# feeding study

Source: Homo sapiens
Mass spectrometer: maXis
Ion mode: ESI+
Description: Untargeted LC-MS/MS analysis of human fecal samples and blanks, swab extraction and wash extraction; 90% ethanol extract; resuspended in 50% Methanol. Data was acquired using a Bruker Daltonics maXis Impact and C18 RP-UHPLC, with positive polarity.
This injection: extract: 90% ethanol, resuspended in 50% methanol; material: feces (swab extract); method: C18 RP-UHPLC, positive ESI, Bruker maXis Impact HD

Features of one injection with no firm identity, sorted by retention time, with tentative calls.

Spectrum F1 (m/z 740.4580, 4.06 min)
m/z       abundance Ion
87.043    0.076     C4H7O2+
89.059    0.495     C4H9O2+
131.069   0.063     C6H11O3+
133.084   1.000     C6H13O3+
134.088   0.069
175.094   0.087     C8H15O4+
177.110   0.445     C8H17O4+
178.114   0.053
180.100   0.031
219.122   0.031
221.137   0.117     C10H21O5+
265.161   0.061
309.188   0.052     C14H29O7+
723.432   0.220     C32H67O17+ loss of NH3
724.436   0.081
740.456   0.204     precursor
What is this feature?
[M+NH4]+ of C32H66O17; best candidate, uncertain: HO-PEG16-OH, OCCOCCOCCOCCOCCOCCOCCOCCOCCOCCOCCOCCOCCOCCOCCOCCO. Likely class: Organooxygen compounds.
Chance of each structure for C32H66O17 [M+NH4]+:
- HO-PEG16-OH, OCCOCCOCCOCCOCCOCCOCCOCCOCCOCCOCCOCCOCCOCCOCCOCCO, p=0.69
- none of these, p=0.31

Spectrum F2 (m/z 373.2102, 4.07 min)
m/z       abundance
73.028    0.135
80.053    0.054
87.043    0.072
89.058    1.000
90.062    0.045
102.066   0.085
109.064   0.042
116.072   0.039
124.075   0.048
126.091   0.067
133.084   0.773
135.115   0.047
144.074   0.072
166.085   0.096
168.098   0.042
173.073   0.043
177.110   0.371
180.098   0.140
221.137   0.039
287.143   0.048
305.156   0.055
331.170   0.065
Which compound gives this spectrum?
Reads as magnesium adduct ion (MgC17H35NO4S+).

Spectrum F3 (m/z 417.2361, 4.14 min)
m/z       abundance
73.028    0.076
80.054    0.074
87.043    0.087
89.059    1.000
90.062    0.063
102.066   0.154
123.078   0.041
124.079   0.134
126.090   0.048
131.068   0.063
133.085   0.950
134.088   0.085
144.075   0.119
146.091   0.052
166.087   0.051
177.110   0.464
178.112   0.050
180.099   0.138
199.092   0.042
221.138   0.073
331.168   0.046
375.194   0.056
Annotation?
Reads as magnesium adduct ion (MgC13H37N4O9+).

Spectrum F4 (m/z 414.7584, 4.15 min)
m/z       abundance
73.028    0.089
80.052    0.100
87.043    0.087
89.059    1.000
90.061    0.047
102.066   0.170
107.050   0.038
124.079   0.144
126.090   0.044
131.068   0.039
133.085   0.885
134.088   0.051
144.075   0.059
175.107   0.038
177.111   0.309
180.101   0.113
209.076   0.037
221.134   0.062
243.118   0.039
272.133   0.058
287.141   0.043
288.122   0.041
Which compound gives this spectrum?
Fragments with one fitting formula: 144.075 C5H10N3O2+, 89.059 C4H9O2+, 87.043 C4H7O2+, 73.028 C3H5O2+. Often a marker: 89.059 (polyethylene glycol unit); isomers are possible. Formula: undetermined. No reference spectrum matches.

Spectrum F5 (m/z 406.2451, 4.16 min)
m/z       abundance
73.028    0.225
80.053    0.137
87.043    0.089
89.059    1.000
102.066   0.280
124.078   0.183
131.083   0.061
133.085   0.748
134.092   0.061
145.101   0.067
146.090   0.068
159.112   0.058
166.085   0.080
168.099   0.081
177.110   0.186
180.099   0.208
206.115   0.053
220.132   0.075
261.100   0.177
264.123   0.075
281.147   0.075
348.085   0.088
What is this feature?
Fragments with one fitting formula: 145.101 C11H13+, 89.059 C4H9O2+, 87.043 C4H7O2+, 73.028 C3H5O2+. Often a marker: 89.059 (polyethylene glycol unit); isomers are possible. Formula: undetermined. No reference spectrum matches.

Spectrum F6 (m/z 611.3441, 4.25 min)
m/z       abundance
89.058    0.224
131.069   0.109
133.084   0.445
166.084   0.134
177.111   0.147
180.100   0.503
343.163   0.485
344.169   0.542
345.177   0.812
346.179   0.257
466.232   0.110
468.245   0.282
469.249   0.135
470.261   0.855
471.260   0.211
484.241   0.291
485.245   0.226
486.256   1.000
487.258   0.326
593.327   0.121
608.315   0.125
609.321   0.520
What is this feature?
Fragments with one fitting formula: 89.058 C4H9O2+. Often a marker: 89.058 (polyethylene glycol unit); isomers are possible. Formula: undetermined. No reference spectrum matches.

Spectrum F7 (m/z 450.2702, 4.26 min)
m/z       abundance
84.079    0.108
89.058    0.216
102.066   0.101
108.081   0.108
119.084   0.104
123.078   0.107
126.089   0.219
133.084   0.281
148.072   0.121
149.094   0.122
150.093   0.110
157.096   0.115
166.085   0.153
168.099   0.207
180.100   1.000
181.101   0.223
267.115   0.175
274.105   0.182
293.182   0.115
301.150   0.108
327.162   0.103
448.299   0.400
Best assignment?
Fragments with one fitting formula: 108.081 C7H10N+, 84.079 C5H10N+. Formula: undetermined. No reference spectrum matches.

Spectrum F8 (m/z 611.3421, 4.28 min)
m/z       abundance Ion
133.085   0.036
166.084   0.051
180.100   0.195
181.104   0.032
303.169   0.043     C17H23N2O3+
343.162   0.125
344.168   0.143     C16H26NO7+
345.177   0.435
346.182   0.085
466.231   0.056     C26H32N3O5+
468.244   0.122     C26H34N3O5+
470.262   0.382     C26H36N3O5+
471.264   0.103
484.241   0.060     C26H34N3O6+
485.242   0.039     C30H33N2O4+
486.256   0.670     C26H36N3O6+
487.258   0.220
488.261   0.042
591.315   0.033
593.320   0.041
609.322   0.126
611.338   1.000     precursor
Annotation?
Best ion formula, uncertain: C33H47N4O7+.

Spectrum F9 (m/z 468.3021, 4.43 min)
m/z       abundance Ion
110.070   0.138     C5H8N3+
124.074   0.041     C7H10NO+
156.074   0.188
168.063   0.057
168.101   0.030
180.100   1.000     C10H14NO2+
181.101   0.057
303.168   0.163
345.144   0.056
347.157   0.132
422.297   0.145     C23H40N3O4+ loss of CH2O2
423.298   0.062
468.302   0.474     precursor
Identity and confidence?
Best ion formula, uncertain: C24H42N3O6+.

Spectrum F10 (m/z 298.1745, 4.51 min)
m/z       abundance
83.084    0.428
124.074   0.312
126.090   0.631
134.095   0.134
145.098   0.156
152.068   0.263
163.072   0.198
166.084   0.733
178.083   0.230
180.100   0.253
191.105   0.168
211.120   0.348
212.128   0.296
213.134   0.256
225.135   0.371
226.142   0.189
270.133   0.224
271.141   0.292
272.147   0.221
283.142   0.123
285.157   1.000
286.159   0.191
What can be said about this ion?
Fragments with one fitting formula: 83.084 C6H11+. Formula: undetermined. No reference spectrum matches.

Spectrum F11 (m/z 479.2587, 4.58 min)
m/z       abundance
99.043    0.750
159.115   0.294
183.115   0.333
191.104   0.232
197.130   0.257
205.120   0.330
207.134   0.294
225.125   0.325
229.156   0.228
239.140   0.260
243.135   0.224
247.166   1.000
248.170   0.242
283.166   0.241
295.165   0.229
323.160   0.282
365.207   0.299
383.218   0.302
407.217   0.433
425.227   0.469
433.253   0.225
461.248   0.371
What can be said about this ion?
Likely formula C26H38O8 ([M+H]+, ion C26H39O8+).

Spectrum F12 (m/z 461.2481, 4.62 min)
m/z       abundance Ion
97.064    0.185     C6H9O+
123.041   0.124
123.078   0.111
126.089   0.181
133.099   0.107
145.099   0.117
157.098   0.104
159.117   0.127     C12H15+
161.093   0.109     C9H14NaO+
168.072   0.110
168.101   0.274
169.100   0.102     C13H13+
180.099   1.000
181.101   0.165
211.109   0.105
253.195   0.098     C19H25+
255.118   0.155     C11H20NaO5+
416.273   0.384
417.283   0.119
444.305   0.184
459.299   0.174
461.248   0.114     precursor
Annotation?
Best ion formula, uncertain: C24H38NaO7+. A better scan would help confirm this.

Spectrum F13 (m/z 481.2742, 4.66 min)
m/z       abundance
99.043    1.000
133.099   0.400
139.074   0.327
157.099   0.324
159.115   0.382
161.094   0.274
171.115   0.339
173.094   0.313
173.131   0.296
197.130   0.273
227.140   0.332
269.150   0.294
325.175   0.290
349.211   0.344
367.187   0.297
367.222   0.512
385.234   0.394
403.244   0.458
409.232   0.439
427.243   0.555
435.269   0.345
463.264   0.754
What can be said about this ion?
Likely formula C26H40O8 ([M+H]+, ion C26H41O8+).

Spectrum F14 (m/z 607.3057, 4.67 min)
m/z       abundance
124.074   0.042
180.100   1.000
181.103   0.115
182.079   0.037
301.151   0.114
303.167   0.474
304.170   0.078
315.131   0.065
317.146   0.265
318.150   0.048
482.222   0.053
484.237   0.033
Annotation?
Likely formula C33H42N4O7 ([M+H]+, ion C33H43N4O7+). Likely class: Tetrapyrroles and derivatives.

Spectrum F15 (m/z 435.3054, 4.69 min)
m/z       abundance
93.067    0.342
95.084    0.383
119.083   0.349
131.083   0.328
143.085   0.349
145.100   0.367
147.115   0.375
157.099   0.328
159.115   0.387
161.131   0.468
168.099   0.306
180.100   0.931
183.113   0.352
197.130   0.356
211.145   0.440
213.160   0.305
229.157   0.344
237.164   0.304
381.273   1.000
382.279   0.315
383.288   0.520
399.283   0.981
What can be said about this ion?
Precursor loses 2 H2O to 399.283, 3 H2O to 381.273. Fragments with one fitting formula: 143.085 C11H11+. Formula: undetermined. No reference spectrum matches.

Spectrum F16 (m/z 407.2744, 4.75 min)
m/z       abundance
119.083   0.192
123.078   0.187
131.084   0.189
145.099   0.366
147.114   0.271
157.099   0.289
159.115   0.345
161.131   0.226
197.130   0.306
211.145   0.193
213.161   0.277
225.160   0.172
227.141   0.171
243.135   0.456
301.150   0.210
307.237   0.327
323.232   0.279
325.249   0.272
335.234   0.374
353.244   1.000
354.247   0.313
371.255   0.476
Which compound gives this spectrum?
Precursor loses 3 H2O to 353.244. Formula: undetermined. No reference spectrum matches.

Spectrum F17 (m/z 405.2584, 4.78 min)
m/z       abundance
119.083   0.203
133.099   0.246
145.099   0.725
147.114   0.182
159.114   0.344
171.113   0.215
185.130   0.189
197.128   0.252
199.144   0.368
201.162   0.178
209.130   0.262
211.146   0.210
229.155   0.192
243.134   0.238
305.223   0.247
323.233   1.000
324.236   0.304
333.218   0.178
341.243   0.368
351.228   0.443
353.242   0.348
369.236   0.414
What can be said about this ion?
Precursor loses 2 H2O to 369.236, CH2O2 + H2O to 341.243. Ranked ion formulas (unconfirmed): C22H38NaO5+ 0.18. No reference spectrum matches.

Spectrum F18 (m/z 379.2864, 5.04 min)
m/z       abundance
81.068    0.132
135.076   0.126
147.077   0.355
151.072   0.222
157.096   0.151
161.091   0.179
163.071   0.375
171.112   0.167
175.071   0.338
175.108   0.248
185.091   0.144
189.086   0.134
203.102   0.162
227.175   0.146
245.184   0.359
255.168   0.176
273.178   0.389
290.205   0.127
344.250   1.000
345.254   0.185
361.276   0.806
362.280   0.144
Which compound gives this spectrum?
Precursor loses H2O to 361.276, H2O + NH3 to 344.250. Formula: undetermined. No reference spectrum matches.

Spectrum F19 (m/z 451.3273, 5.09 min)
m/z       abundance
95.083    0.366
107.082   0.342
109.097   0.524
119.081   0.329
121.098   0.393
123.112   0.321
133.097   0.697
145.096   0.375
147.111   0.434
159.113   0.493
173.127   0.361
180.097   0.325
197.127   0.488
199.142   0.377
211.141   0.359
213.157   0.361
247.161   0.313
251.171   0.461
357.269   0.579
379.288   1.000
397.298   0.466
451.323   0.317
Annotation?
Formula: undetermined. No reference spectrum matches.

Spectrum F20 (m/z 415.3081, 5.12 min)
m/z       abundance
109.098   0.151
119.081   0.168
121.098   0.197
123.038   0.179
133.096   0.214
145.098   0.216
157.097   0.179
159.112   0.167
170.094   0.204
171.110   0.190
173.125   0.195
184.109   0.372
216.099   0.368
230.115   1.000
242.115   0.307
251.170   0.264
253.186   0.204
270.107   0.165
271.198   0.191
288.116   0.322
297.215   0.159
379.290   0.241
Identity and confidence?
Formula: undetermined. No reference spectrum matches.

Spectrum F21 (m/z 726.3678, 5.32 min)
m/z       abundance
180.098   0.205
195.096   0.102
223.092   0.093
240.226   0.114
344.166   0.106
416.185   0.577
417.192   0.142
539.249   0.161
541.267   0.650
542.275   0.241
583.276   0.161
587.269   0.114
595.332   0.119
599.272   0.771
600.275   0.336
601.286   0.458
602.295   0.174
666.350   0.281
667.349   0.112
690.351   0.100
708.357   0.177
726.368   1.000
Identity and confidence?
Precursor loses H2O to 708.357. Ranked ion formulas (unconfirmed): C36H56NO14+ 0.59. Under C36H56NO14+: fragment formulas: 708.357 C36H54NO13+, 690.351 C36H52NO12+, 666.350 C34H52NO12+, 601.286 C29H45O13+, 599.272 C29H43O13+, 595.332 C28H51O13+, 587.269 C28H43O13+, 583.276 C29H43O12+, 542.275 C23H44NO13+, 539.249 C27H39O11+. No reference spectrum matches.

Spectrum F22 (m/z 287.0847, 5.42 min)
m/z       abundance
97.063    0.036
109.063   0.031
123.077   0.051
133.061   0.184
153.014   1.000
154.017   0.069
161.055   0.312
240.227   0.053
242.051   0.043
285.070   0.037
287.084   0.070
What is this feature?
Ranked ion formulas (unconfirmed): C9H16N2NaO7+ 0.19. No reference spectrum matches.
